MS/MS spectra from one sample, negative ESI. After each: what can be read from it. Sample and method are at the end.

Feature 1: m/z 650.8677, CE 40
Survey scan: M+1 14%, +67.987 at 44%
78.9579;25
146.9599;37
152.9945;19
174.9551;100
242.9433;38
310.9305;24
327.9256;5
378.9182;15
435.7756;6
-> Likely inorganic or metal-containing ion. tR 451 s.

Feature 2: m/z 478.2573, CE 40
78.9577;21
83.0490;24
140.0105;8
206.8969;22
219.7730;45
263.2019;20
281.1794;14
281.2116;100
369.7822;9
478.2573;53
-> Probably PE 17:1, C22H42NO8P, as [M-H]-. A better scan would help confirm this. The spectrum may be mixed. tR 451 s.
Peaks:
m/z 78.9577 O3P-
m/z 83.0490 C5H7O-
m/z 140.0105 C2H7NO4P-
m/z 263.2019 C17H27O2-
m/z 281.2116 C17H29O3-
m/z 478.2573 precursor

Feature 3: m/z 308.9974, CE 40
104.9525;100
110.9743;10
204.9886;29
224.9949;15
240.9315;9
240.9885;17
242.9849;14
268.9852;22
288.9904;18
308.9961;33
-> Tentative composition C12H3F6O3-. Much of the strong signal is not assigned to this ion. The spectrum may be mixed. tR 449 s.

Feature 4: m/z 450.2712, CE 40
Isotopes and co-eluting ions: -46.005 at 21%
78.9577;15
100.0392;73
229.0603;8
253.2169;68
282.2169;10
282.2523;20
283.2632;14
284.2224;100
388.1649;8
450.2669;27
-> No confident match or formula. tR 452 s.

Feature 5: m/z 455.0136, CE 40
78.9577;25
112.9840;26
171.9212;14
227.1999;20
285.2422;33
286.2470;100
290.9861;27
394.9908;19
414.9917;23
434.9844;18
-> Unknown. The spectrum may be mixed. tR 453 s.

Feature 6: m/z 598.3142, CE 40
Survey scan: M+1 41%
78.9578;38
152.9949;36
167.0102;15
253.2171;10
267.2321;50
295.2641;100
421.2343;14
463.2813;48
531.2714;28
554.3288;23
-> Candidate ion formulas, none certain: C30H49NO9P- (79% of fragment height). The first would be C30H50NO9P as [M-H]-. Under C30H49NO9P-: fragment formulas: 531.2714 C26H44O9P-, 463.2813 C23H44O7P-, 295.2641 C19H35O2-, 267.2321 C17H31O2-, 253.2171 C16H29O2-, 167.0102 C4H8O5P-, 152.9949 C3H6O5P-, 78.9578 O3P-. tR 453 s.

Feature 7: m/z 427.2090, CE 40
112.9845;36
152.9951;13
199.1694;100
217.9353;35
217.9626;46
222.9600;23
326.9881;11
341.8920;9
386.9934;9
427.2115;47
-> Tentative composition C18H36O9P-. The call may need more than this one scan. The spectrum may be mixed. tR 452 s.

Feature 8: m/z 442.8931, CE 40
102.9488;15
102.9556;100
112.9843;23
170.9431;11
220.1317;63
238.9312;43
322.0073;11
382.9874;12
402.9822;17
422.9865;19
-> Likely inorganic or metal-containing ion. The spectrum may be mixed. tR 449 s.

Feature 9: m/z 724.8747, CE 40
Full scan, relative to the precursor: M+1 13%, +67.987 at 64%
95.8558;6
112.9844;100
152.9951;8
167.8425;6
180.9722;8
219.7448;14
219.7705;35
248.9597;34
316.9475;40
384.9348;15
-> Reads as salt cluster ion (C11H7O18F6Na8-). tR 451 s.

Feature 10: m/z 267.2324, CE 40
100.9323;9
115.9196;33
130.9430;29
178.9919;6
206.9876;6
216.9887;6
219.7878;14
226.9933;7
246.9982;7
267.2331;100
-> Ion formula C17H31O2-; adduct and structure open. Possibly formed in the source. The spectrum may be mixed. tR 451 s.

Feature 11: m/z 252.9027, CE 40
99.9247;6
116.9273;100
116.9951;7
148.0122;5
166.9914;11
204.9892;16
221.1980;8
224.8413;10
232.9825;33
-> Likely inorganic or metal-containing ion. The spectrum may be mixed. tR 453 s.

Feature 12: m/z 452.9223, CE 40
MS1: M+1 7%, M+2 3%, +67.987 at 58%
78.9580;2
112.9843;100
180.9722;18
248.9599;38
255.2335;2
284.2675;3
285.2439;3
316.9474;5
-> Likely inorganic or metal-containing ion. tR 449 s.

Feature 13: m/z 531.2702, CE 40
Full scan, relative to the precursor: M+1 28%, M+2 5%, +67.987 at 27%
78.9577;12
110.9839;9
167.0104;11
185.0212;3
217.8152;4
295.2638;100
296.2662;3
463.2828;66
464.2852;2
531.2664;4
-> Tentative composition C24H45NaO9P-. Another ion of the same compound would help confirm this. tR 452 s.
Peaks:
m/z 78.9577 O3P-
m/z 295.2638 C19H35O2-
m/z 463.2828 C23H44O7P- (CHNaO2 lost)
m/z 531.2664 precursor

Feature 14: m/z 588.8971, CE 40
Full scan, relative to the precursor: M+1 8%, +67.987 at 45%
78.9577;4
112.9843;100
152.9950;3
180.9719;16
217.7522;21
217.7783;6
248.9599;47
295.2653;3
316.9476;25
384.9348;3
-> Likely inorganic or metal-containing ion. tR 454 s.

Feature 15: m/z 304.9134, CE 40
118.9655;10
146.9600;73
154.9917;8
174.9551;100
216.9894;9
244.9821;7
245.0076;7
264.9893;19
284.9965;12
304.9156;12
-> Likely inorganic or metal-containing ion. The spectrum may be mixed. tR 454 s.

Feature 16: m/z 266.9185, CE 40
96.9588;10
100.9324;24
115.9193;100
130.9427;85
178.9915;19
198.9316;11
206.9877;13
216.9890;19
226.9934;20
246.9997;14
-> Likely metal adduct ion. The spectrum may be mixed. tR 450 s.

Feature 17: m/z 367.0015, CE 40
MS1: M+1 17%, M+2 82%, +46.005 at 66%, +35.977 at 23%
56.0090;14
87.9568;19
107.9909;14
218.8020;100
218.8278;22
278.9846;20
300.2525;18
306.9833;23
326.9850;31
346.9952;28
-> Likely inorganic or metal-containing ion. tR 449 s.

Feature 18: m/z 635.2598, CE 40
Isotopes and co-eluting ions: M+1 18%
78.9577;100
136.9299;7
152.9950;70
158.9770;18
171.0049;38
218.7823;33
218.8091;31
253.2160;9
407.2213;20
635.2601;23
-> Candidate ion formulas, none certain: C32H44O11P- (70% of fragment height). tR 451 s.

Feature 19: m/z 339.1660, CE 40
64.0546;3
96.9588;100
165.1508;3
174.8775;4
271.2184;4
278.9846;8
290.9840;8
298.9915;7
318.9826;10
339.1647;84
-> C15H31O4S2-; most likely C15H32O4S2 as [M-H]-. No structure assigned. The spectrum may be mixed. tR 454 s.
Peaks:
m/z 96.9588 HO4S-
m/z 339.1647 precursor
Ranked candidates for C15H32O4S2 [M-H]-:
CCCCCCCCCCCCSCCCOS(=O)(=O)O (in silico) (0.19)
not listed (0.81)

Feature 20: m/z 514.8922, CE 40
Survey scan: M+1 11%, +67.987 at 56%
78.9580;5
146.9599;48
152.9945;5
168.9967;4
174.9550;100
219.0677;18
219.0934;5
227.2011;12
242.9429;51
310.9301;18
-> Likely inorganic or metal-containing ion. A better scan would help confirm this. tR 450 s.

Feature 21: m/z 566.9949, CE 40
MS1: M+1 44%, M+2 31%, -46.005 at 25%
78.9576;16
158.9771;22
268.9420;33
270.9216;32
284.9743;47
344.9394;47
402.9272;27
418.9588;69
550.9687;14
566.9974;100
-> Likely inorganic or metal-containing ion. tR 455 s.

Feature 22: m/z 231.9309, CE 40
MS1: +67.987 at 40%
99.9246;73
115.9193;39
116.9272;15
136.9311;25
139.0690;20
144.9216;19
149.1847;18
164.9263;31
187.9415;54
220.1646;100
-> Likely inorganic or metal-containing ion. tR 449 s.

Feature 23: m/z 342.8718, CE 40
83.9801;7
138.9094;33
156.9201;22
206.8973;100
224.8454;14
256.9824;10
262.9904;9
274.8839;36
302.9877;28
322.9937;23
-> Likely inorganic or metal-containing ion. The spectrum may be mixed. tR 454 s.

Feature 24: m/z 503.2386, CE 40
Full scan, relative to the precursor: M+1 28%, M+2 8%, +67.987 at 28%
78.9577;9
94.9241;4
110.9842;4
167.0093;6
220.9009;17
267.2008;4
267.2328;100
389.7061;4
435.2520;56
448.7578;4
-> Probably LPA 18:1, C21H41O7P, as [M-H+HCOONa]-. Another ion of the same compound would help confirm this. tR 450 s.
Peaks:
m/z 78.9577 O3P-
m/z 267.2328 C17H31O2-
m/z 435.2520 C21H40O7P- (CHNaO2 lost)

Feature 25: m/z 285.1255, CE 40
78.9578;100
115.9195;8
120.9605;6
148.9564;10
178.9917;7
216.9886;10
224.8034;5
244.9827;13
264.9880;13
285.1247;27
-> Tentative composition C14H22O4P-. The spectrum may be mixed. tR 448 s.
Peaks:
m/z 78.9578 O3P-
m/z 285.1247 precursor
Ranked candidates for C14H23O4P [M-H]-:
(4-octylphenyl) dihydrogen phosphate, CCCCCCCCc1ccc(OP(=O)(O)O)cc1 (0.07)
(2,4-ditert-butylphenyl) dihydrogen phosphate, CC(C)(C)c1ccc(OP(=O)(O)O)c(C(C)(C)C)c1 (0.06)
(3,5-ditert-butylphenyl) dihydrogen phosphate, CC(C)(C)c1cc(OP(=O)(O)O)cc(C(C)(C)C)c1 (0.03)
not listed (0.84)

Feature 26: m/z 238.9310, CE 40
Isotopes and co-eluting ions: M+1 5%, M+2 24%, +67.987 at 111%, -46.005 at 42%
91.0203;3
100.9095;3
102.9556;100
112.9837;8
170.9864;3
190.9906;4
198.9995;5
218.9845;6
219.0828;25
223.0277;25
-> Reads as salt cluster ion (C3H3O6ClNa3-). tR 452 s.

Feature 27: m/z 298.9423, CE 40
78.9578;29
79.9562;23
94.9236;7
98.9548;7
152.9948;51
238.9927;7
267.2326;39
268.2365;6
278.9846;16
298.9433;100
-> Likely inorganic or metal-containing ion. A better scan would help confirm this. The spectrum may be mixed. tR 450 s.

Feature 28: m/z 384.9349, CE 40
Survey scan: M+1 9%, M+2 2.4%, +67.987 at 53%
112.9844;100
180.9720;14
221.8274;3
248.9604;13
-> Reads as salt cluster ion (C6O6F9Na2-). tR 454 s.

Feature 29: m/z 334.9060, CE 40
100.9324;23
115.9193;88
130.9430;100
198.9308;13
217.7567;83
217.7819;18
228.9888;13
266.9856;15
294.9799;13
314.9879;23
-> Likely inorganic or metal-containing ion. The spectrum may be mixed. tR 453 s.

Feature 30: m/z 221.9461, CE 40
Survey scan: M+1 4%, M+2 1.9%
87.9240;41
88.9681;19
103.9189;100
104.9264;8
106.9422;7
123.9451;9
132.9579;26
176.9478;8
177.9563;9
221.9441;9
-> Likely inorganic or metal-containing ion. tR 449 s.

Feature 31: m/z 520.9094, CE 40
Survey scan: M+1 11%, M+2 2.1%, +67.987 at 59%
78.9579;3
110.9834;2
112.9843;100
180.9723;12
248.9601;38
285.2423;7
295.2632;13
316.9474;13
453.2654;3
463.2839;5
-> Likely inorganic or metal-containing ion. tR 452 s.

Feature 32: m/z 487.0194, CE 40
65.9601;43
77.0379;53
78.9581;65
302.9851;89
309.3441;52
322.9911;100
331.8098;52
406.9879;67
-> Likely inorganic or metal-containing ion. A better scan would help confirm this. The spectrum may be mixed. tR 449 s.

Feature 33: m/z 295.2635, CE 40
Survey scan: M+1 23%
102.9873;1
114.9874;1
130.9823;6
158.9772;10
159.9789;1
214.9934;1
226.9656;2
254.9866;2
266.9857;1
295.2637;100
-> Tentative composition C19H35O2-. The call may need more than this one scan. tR 450 s.

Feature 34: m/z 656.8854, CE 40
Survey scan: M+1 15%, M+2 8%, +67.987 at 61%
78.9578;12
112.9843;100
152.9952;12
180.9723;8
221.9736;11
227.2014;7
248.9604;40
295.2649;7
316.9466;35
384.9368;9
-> Likely inorganic or metal-containing ion. tR 449 s.

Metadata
Organism or sample type: Edwardsiella tarda
Acquired on: Agilent 6470A
Strain: ATCC 15947
Material: Bacterial cells
Time: 5 h
Treatment: control (no arginine)
Medium: M9 minimal medium
This injection: chromatography: Normal phase; Agilent ZORBAX Eclipse Plus C18 (100 x 2.1 mm, 3.5 µm)
Project: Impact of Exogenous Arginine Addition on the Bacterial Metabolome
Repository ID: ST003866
